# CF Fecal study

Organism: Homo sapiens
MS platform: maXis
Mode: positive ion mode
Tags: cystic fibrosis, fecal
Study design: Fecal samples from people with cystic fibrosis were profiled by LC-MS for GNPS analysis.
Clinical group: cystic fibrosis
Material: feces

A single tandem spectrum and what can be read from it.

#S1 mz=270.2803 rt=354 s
95.086 49 C7H11+
109.100 71
240.269 206 C16H34N+ (loss of CH2O)
241.270 24
252.269 76 C17H34N+ (loss of H2O)
270.279 999 C17H36NO+ precursor
Assignment: Ion C17H36NO+, likely [M+H]+ of C17H35NO; structure open. Confidence 0.85.
